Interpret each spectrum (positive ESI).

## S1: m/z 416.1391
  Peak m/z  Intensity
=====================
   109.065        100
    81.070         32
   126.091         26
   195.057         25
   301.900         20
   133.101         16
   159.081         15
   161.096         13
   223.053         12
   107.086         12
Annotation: Ion C20H28Cl2NO4+, likely [M+H]+ of C20H27Cl2NO4; structure open. A better scan would help confirm this. RT = 8.8 min.
Assigned peaks: 223.053 C12H12ClO2+; 195.057 C11H12ClO+; 161.096 C11H13O+; 159.081 C11H11O+; 133.101 C10H13+; 126.091 C7H12NO+; 109.065 C7H9O+; 107.086 C8H11+; 81.070 C6H9+

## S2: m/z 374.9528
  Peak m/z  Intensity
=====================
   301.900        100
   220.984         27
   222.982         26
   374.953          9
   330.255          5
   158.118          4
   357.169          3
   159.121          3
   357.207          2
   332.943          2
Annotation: Ranked ion formulas (unconfirmed): C16H9BrClN2O2+ (54% of fragment height). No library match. RT = 8.8 min

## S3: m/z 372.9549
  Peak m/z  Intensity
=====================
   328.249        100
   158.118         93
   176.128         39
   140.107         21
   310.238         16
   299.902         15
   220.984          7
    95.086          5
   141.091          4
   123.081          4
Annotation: Tentative composition C13H15Br2N2O+. Some main peaks are unassigned, so the spectrum may be mixed. RT = 8.8 min

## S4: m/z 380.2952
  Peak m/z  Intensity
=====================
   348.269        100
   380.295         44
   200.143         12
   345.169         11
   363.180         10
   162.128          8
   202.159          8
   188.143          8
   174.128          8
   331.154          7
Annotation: Tentative composition C26H38NO+. RT = 8.8 min.
Assigned peaks: 380.295 C26H38NO+ (precursor); 348.269 C25H34N+ loss of CH4O; 202.159 C14H20N+; 200.143 C14H18N+; 188.143 C13H18N+; 174.128 C12H16N+; 162.128 C11H16N+

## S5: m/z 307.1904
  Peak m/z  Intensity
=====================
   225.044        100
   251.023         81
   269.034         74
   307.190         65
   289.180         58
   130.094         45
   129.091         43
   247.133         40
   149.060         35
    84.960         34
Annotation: Composition C18H27O4+; not identified further. RT = 8.9 min.
Assigned peaks: 307.190 C18H27O4+ (precursor); 289.180 C18H25O3+ loss of H2O; 247.133 C15H19O3+ loss of C3H8O; 149.060 C9H9O2+; 129.091 C7H13O2+

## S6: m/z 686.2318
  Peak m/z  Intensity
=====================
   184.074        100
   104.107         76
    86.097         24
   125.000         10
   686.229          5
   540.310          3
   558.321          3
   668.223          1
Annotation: Fragments with one fitting formula: 104.107 C5H14NO+, 86.097 C5H12N+. No formula scored well. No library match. RT = 8.9 min

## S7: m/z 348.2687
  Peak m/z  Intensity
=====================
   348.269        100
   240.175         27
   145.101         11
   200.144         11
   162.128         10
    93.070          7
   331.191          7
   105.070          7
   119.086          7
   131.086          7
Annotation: Tentative composition C25H34N+. RT = 8.9 min.
Assigned peaks: 348.269 C25H34N+ (precursor); 240.175 C17H22N+; 200.144 C14H18N+; 162.128 C11H16N+; 145.101 C11H13+; 131.086 C10H11+; 119.086 C9H11+; 105.070 C8H9+; 93.070 C7H9+

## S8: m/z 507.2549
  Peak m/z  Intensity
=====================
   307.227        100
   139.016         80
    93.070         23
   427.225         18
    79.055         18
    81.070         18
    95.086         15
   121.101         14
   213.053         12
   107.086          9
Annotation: Fragments with one fitting formula: 121.101 C9H13+, 107.086 C8H11+, 95.086 C7H11+, 93.070 C7H9+, 81.070 C6H9+, 79.055 C6H7+. No formula scored well. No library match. RT = 8.9 min

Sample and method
Source given for the study: Ocean Environmental Samples
Instrument: Q Exactive
Study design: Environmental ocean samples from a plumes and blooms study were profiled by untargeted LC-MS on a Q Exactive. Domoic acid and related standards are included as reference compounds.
Method: Q Exactive LC-MS
Dataset: 220420 PlumesBlooms EnvMetabOrbi
MassIVE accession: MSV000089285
